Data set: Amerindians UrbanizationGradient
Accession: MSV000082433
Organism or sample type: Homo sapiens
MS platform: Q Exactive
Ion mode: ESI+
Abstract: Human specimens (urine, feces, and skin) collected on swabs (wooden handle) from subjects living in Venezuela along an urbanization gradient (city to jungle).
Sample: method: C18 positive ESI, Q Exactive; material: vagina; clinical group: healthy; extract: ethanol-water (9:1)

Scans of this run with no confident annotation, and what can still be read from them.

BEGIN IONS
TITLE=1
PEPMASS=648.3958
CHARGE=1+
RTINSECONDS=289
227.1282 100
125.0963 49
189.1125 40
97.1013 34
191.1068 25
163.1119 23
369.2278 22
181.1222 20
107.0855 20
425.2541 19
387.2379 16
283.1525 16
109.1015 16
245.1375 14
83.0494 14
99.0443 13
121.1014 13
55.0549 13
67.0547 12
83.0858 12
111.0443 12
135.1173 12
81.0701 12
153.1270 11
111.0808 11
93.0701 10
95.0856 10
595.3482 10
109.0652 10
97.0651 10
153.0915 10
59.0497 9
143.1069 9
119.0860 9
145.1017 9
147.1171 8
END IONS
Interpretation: Tentative composition C32H58NO12+.
Fragment ions: 595.3482 = C32H51O10+ (loss of 2 H2O + NH3); 425.2541 = C23H37O7+; 387.2379 = C20H35O7+; 369.2278 = C20H33O6+; 245.1375 = C12H21O5+; 227.1282 = C12H19O4+; 191.1068 = C12H15O2+; 189.1125 = C9H17O4+; 181.1222 = C11H17O2+; 163.1119 = C11H15O+; 153.1270 = C10H17O+; 153.0915 = C9H13O2+; 147.1171 = C11H15+; 145.1017 = C11H13+; 143.1069 = C8H15O2+; 135.1173 = C10H15+; 119.0860 = C9H11+; 111.0808 = C7H11O+; 111.0443 = C6H7O2+; 109.1015 = C8H13+; 109.0652 = C7H9O+; 107.0855 = C8H11+; 99.0443 = C5H7O2+; 97.1013 = C7H13+; 97.0651 = C6H9O+; 95.0856 = C7H11+; 93.0701 = C7H9+; 83.0858 = C6H11+; 83.0494 = C5H7O+; 81.0701 = C6H9+; 67.0547 = C5H7+; 59.0497 = C3H7O+; 55.0549 = C4H7+

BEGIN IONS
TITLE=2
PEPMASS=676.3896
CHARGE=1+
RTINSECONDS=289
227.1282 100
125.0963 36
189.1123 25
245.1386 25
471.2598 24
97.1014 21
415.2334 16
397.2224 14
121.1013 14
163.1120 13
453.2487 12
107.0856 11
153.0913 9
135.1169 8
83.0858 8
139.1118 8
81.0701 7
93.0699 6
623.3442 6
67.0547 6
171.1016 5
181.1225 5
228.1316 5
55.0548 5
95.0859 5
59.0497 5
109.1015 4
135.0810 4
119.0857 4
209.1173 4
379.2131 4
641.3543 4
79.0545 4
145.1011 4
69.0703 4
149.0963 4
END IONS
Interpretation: Ion C33H58NO13+, likely [M+NH4]+ of C33H54O13; structure open. A better scan would help confirm this.
Fragment ions: 623.3442 = C33H51O11+ (loss of 2 H2O + NH3); 471.2598 = C24H39O9+; 453.2487 = C24H37O8+; 415.2334 = C21H35O8+; 397.2224 = C21H33O7+; 245.1386 = C12H21O5+; 227.1282 = C12H19O4+; 189.1123 = C9H17O4+; 181.1225 = C11H17O2+; 171.1016 = C9H15O3+; 163.1120 = C11H15O+; 153.0913 = C9H13O2+; 139.1118 = C9H15O+; 135.1169 = C10H15+; 119.0857 = C9H11+; 109.1015 = C8H13+; 107.0856 = C8H11+; 97.1014 = C7H13+; 95.0859 = C7H11+; 93.0699 = C7H9+; 83.0858 = C6H11+; 81.0701 = C6H9+; 67.0547 = C5H7+; 59.0497 = C3H7O+; 55.0548 = C4H7+

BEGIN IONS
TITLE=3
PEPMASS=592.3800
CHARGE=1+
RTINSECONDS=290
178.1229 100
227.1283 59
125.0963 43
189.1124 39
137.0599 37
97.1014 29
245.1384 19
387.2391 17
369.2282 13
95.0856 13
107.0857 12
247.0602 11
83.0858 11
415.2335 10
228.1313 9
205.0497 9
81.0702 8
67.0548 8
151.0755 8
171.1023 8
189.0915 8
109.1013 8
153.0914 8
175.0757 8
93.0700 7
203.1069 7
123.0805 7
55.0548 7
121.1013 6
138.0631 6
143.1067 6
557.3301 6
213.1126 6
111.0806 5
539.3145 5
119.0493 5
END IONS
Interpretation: Fragments with one fitting formula: 171.1023 C9H15O3+, 109.1013 C8H13+, 107.0857 C8H11+, 97.1014 C7H13+, 95.0856 C7H11+, 93.0700 C7H9+, 83.0858 C6H11+, 81.0702 C6H9+, 67.0548 C5H7+, 55.0548 C4H7+.

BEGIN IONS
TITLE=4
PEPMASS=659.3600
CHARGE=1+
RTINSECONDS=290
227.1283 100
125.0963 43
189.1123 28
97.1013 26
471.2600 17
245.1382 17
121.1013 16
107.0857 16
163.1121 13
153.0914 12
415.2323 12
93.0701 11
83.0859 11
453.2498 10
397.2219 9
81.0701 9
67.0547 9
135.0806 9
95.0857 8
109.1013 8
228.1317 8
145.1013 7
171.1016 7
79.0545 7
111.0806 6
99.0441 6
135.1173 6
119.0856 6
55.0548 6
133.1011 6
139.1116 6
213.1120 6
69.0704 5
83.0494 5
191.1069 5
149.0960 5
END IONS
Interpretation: Formula candidates: C33H55O13+, score 0.13; C40H51O8+, score 0.11. Fragments with one fitting formula: 163.1121 C11H15O+, 145.1013 C11H13+, 135.1173 C10H15+, 119.0856 C9H11+, 109.1013 C8H13+, 107.0857 C8H11+, 97.1013 C7H13+, 95.0857 C7H11+, 93.0701 C7H9+, 83.0859 C6H11+, 83.0494 C5H7O+, 81.0701 C6H9+, 79.0545 C6H7+, 69.0704 C5H9+, 67.0547 C5H7+, 55.0548 C4H7+.

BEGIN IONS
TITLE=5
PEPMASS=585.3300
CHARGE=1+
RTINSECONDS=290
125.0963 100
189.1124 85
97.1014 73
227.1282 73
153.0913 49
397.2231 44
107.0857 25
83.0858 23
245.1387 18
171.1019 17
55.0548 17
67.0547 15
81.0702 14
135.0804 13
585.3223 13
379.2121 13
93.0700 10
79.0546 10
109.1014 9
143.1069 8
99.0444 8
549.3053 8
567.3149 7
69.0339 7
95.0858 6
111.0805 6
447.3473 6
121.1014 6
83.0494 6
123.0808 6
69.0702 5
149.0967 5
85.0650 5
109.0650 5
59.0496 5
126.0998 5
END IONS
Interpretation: Tentative composition C30H49O11+.
Fragment ions: 585.3223 = precursor; 567.3149 = C30H47O10+ (loss of H2O); 549.3053 = C30H45O9+ (loss of 2 H2O); 397.2231 = C21H33O7+; 379.2121 = C21H31O6+; 245.1387 = C12H21O5+; 227.1282 = C12H19O4+; 189.1124 = C9H17O4+; 171.1019 = C9H15O3+; 153.0913 = C9H13O2+; 149.0967 = C10H13O+; 143.1069 = C8H15O2+; 111.0805 = C7H11O+; 109.1014 = C8H13+; 109.0650 = C7H9O+; 107.0857 = C8H11+; 99.0444 = C5H7O2+; 97.1014 = C7H13+; 95.0858 = C7H11+; 93.0700 = C7H9+; 85.0650 = C5H9O+; 83.0858 = C6H11+; 83.0494 = C5H7O+; 81.0702 = C6H9+; 79.0546 = C6H7+; 69.0702 = C5H9+; 69.0339 = C4H5O+; 67.0547 = C5H7+; 59.0496 = C3H7O+; 55.0548 = C4H7+

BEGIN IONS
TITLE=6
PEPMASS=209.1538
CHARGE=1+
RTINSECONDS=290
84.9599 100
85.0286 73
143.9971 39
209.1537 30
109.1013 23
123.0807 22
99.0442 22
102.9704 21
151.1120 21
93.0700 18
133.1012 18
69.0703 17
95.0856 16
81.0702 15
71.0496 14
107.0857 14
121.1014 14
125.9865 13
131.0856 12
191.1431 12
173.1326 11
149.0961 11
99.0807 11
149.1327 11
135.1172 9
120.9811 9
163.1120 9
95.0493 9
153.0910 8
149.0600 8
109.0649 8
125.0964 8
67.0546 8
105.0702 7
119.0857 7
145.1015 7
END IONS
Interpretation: Ion C13H21O2+, likely [M+H]+ of C13H20O2; structure open.
Fragment ions: 209.1537 = precursor; 191.1431 = C13H19O+ (loss of H2O); 173.1326 = C13H17+ (loss of 2 H2O); 163.1120 = C11H15O+ (loss of C2H6O); 153.0910 = C9H13O2+ (loss of C4H8); 151.1120 = C10H15O+ (loss of C3H6O); 149.1327 = C11H17+ (loss of C2H4O2); 149.0961 = C10H13O+ (loss of C3H8O); 145.1015 = C11H13+ (loss of C2H8O2); 135.1172 = C10H15+ (loss of C3H6O2); 131.0856 = C10H11+ (loss of C3H10O2); 119.0857 = C9H11+ (loss of C4H10O2); 109.1013 = C8H13+; 109.0649 = C7H9O+; 107.0857 = C8H11+; 105.0702 = C8H9+; 99.0807 = C6H11O+; 99.0442 = C5H7O2+; 95.0856 = C7H11+; 95.0493 = C6H7O+; 93.0700 = C7H9+; 85.0286 = C4H5O2+; 81.0702 = C6H9+; 71.0496 = C4H7O+; 69.0703 = C5H9+; 67.0546 = C5H7+

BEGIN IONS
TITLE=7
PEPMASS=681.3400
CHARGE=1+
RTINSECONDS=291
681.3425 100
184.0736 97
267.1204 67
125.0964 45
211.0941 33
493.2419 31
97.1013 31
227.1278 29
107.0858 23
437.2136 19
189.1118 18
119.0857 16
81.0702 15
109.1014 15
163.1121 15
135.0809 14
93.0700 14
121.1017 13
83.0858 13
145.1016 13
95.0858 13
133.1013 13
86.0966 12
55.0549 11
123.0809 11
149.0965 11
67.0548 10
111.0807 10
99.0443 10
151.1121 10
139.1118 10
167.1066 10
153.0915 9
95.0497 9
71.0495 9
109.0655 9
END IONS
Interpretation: Fragments with one fitting formula: 151.1121 C10H15O+, 149.0965 C10H13O+, 145.1016 C11H13+, 119.0857 C9H11+, 111.0807 C7H11O+, 109.1014 C8H13+, 109.0655 C7H9O+, 107.0858 C8H11+, 97.1013 C7H13+, 95.0858 C7H11+, 95.0497 C6H7O+, 93.0700 C7H9+, 86.0966 C5H12N+, 83.0858 C6H11+, 81.0702 C6H9+, 71.0495 C4H7O+, 67.0548 C5H7+, 55.0549 C4H7+.

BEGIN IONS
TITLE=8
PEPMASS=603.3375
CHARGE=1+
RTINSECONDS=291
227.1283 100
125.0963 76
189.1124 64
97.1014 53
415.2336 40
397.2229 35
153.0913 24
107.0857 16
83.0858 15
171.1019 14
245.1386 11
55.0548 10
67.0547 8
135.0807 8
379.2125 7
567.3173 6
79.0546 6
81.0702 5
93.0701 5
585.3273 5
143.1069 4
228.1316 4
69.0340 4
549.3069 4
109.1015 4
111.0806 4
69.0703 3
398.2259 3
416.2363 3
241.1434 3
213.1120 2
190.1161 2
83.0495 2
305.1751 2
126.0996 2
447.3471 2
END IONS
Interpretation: Tentative composition C30H51O12+.
Fragment ions: 585.3273 = C30H49O11+ (loss of H2O); 567.3173 = C30H47O10+ (loss of 2 H2O); 549.3069 = C30H45O9+ (loss of 3 H2O); 415.2336 = C21H35O8+; 397.2229 = C21H33O7+; 379.2125 = C21H31O6+; 245.1386 = C12H21O5+; 227.1283 = C12H19O4+; 189.1124 = C9H17O4+; 171.1019 = C9H15O3+; 153.0913 = C9H13O2+; 143.1069 = C8H15O2+; 107.0857 = C8H11+; 97.1014 = C7H13+; 93.0701 = C7H9+; 83.0858 = C6H11+; 81.0702 = C6H9+; 79.0546 = C6H7+; 69.0340 = C4H5O+; 67.0547 = C5H7+; 55.0548 = C4H7+
